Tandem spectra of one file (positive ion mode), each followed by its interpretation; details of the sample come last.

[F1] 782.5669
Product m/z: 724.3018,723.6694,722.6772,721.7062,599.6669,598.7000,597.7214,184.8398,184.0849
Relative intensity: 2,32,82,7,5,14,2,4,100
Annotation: Ion formula probably C44H81NO8P+. A better scan would help confirm this. Some main peaks are unassigned, so the spectrum may be mixed. tR 3230 s.

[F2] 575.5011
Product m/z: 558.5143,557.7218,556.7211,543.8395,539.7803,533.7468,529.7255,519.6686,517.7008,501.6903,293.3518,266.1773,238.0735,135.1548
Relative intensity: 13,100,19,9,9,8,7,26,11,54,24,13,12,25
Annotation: Reads as inorganic or metal-containing ion. tR 3243 s.

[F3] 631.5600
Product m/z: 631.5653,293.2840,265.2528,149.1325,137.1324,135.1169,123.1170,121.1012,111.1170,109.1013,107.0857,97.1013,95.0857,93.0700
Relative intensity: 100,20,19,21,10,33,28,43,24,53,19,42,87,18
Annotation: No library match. Ranked ion formulas (unconfirmed): C36H75N2O6+ 0.59. If C36H75N2O6+: assigned ions: 293.2840 C20H37O+, 265.2528 C18H33O+, 149.1325 C11H17+, 137.1324 C10H17+, 135.1169 C10H15+, 123.1170 C9H15+, 121.1012 C9H13+, 111.1170 C8H15+, 109.1013 C8H13+, 107.0857 C8H11+, 97.1013 C7H13+, 95.0857 C7H11+, 93.0700 C7H9+. tR 3244 s.

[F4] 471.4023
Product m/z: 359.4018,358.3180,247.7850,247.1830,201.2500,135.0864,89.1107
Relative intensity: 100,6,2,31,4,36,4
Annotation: Ion formula probably C28H55O5+. A better scan would help confirm this. Some main peaks are unassigned, so the spectrum may be mixed. tR 3246 s.

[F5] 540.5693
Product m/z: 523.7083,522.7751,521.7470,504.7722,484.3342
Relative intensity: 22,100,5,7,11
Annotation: Ion formula C35H74NO2+; adduct and structure open. A better scan would help confirm this. tR 3247 s.

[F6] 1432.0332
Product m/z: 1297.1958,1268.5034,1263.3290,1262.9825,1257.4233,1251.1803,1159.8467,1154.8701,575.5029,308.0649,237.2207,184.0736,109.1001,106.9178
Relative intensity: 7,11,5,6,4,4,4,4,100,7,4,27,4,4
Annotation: Ion formula C78H149N2O16P2+; adduct and structure open. Another ion of the same compound would help confirm this. Some main peaks are unassigned, so the spectrum may be mixed. tR 3249 s.

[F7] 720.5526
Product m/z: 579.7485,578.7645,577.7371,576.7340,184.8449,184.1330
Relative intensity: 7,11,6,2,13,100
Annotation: Ion formula probably C39H79NO8P+. Class: Glycerophospholipids. tR 3254 s.
Annotated peaks: 184.1330 C10H18NO2+

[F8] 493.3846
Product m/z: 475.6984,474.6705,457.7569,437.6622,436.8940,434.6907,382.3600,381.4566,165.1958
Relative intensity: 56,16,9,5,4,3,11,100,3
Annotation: Ion formula C28H54NaO5+; adduct and structure open. A better scan would help confirm this. Some main peaks are unassigned, so the spectrum may be mixed. tR 3256 s.

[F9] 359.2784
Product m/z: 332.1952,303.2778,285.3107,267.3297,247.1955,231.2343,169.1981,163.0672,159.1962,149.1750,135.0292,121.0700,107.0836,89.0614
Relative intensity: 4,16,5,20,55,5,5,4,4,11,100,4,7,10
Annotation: Ion formula probably C20H39O5+. tR 3258 s.

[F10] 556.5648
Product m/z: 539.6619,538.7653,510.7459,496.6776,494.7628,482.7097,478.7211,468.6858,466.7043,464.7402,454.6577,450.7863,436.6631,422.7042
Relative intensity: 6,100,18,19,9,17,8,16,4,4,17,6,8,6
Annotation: Ion formula probably C35H74NO3+. A better scan would help confirm this. Some main peaks are unassigned, so the spectrum may be mixed. tR 3259 s.

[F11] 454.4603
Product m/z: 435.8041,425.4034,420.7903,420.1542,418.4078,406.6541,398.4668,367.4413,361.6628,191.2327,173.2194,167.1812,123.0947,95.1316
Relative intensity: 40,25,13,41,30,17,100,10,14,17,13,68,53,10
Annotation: Ion formula C29H60NO2+; adduct and structure open. A better scan would help confirm this. Some main peaks are unassigned, so the spectrum may be mixed. tR 3278 s.

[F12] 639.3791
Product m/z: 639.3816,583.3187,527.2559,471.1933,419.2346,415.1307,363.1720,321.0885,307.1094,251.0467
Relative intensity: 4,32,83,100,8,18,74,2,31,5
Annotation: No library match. Ranked ion formulas (unconfirmed): C38H56O6P+ 0.46. Losses from the precursor: C4H8 to 583.3187. tR 3284 s.

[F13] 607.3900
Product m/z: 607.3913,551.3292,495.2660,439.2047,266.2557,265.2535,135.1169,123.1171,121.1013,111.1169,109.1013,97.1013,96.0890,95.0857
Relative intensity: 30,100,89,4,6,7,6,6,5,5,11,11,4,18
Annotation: Ion C38H56O4P+, likely [M+H]+ of C38H55O4P; structure open. tR 3287 s.
Candidates for C38H55O4P [M+H]+, with the chance of each: CC(C)(C)c1ccc(OP(=O)(Oc2ccc(C(C)(C)C)cc2C(C)(C)C)Oc2ccc(C(C)(C)C)cc2C(C)(C)C)cc1 (in silico) 15%; (2-tert-butylphenyl) bis(2,4-ditert-butylphenyl) phosphate, CC(C)(C)c1ccc(OP(=O)(Oc2ccccc2C(C)(C)C)Oc2ccc(C(C)(C)C)cc2C(C)(C)C)c(C(C)(C)C)c1 6%; not listed 79%
Annotated peaks: 607.3913 C38H56O4P+ precursor; 551.3292 C34H48O4P+ (loss of C4H8); 495.2660 C30H40O4P+ (loss of C8H16); 265.2535 C18H33O+; 135.1169 C10H15+; 123.1171 C9H15+; 121.1013 C9H13+; 111.1169 C8H15+; 109.1013 C8H13+; 97.1013 C7H13+; 95.0857 C7H11+

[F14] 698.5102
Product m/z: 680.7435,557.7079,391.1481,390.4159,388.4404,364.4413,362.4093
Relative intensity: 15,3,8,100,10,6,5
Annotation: Ion formula probably C39H73NO7P+. tR 3289 s.

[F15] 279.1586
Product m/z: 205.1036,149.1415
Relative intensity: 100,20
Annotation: Ion formula probably C16H23O4+. A better scan would help confirm this. Some main peaks are unassigned, so the spectrum may be mixed. tR 3290 s.

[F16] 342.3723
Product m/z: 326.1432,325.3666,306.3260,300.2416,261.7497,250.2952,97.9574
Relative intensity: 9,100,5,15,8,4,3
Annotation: Ion formula probably C22H48NO+. A better scan would help confirm this. Some main peaks are unassigned, so the spectrum may be mixed. tR 3295 s.

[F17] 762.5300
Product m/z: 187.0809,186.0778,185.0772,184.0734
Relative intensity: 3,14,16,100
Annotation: Ion C40H77NO10P+, likely [M+H]+ of C40H76NO10P; structure open. tR 3296 s.
Annotated peaks: 184.0734 C5H15NO4P+

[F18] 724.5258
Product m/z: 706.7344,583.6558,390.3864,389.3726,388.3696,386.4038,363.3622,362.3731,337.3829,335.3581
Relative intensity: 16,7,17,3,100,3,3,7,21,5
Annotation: Probably PE 36:3, C41H76NO8P, as [M+H-H2O]+. tR 3300 s.
Annotated peaks: 337.3829 C24H49+

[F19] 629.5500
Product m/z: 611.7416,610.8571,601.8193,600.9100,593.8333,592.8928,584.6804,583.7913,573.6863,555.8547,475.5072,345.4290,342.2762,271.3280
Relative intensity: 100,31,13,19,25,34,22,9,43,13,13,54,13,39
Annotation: Reads as inorganic or metal-containing ion. tR 3300 s.

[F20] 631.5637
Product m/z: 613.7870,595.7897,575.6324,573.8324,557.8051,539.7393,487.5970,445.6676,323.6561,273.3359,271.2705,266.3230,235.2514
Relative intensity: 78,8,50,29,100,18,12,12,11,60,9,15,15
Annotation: Reads as inorganic or metal-containing ion. tR 3305 s.

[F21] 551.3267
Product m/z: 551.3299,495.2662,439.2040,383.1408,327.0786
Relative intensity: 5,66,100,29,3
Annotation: Tentatively bis(2,4-ditert-butylphenyl) phenyl phosphate, CC(C)(C)c1ccc(OP(=O)(Oc2ccccc2)Oc2ccc(C(C)(C)C)cc2C(C)(C)C)c(C(C)(C)C)c1 or a related isomer (C34H47O4P, [M+H]+). tR 3306 s.
Candidates for C34H47O4P [M+H]+, with the chance of each: bis(2,4-ditert-butylphenyl) phenyl phosphate, CC(C)(C)c1ccc(OP(=O)(Oc2ccccc2)Oc2ccc(C(C)(C)C)cc2C(C)(C)C)c(C(C)(C)C)c1 34%; not listed 66%
Annotated peaks: 551.3299 C34H48O4P+ precursor; 495.2662 C30H40O4P+ (loss of C4H8); 439.2040 C26H32O4P+ (loss of C8H16); 383.1408 C22H24O4P+ (loss of C12H24)

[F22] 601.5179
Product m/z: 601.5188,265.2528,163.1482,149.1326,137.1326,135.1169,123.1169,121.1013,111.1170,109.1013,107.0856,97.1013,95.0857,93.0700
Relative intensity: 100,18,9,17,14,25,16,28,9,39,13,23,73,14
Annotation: Ion C39H69O4+, likely [M+H-H2O]+ of C39H70O5; structure open. tR 3308 s.
Annotated peaks: 601.5188 C39H69O4+ precursor; 265.2528 C18H33O+; 163.1482 C12H19+; 149.1326 C11H17+; 137.1326 C10H17+; 135.1169 C10H15+; 123.1169 C9H15+; 121.1013 C9H13+; 111.1170 C8H15+; 109.1013 C8H13+; 107.0856 C8H11+; 97.1013 C7H13+; 95.0857 C7H11+; 93.0700 C7H9+

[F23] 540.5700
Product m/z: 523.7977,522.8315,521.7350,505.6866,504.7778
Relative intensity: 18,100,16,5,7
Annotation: Ion formula probably C35H74NO2+. tR 3309 s.

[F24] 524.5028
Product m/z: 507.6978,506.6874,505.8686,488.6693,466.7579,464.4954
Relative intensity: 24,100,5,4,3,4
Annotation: Reads as inorganic or metal-containing ion. tR 3312 s.

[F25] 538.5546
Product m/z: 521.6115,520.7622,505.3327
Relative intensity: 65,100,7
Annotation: Ion formula probably C35H72NO2+. tR 3320 s.

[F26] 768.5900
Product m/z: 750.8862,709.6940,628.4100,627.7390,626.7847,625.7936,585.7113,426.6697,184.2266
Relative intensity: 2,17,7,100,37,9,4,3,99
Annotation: Ion formula probably C44H83NO7P+. A better scan would help confirm this. Some main peaks are unassigned, so the spectrum may be mixed. tR 3321 s.

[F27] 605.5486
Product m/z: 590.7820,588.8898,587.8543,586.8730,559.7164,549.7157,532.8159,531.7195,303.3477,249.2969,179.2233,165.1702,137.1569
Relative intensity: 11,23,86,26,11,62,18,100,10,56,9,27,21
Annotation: Reads as inorganic or metal-containing ion. tR 3338 s.

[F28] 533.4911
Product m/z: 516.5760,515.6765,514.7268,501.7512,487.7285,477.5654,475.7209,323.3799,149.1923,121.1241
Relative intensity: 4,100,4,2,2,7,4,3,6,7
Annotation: Ion formula C35H65O3+; adduct and structure open. A better scan would help confirm this. Some main peaks are unassigned, so the spectrum may be mixed. tR 3344 s.

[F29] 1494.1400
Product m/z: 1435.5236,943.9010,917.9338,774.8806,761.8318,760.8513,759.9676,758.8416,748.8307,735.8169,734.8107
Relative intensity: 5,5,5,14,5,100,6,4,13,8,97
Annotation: Ion formula probably C80H164N2NaO16P2+. Another ion of the same compound would help confirm this. Some main peaks are unassigned, so the spectrum may be mixed. tR 3347 s.

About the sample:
Organism: Homo sapiens
Instrument: LTQ Orbitrap Velos
Preparation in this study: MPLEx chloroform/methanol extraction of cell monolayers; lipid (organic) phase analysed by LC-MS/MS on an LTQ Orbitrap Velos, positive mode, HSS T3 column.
Study design: Lipidomics of primary human airway epithelial cells infected with icMERS-CoV or mock-infected, sampled over a 0-48 h time course. The study asks how the host lipid profile changes during coronavirus infection.
Method: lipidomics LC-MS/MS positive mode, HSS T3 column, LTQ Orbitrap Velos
Treatment: icMERS-CoV infection
Material: primary human airway epithelial cells
Time: 12 h
Project: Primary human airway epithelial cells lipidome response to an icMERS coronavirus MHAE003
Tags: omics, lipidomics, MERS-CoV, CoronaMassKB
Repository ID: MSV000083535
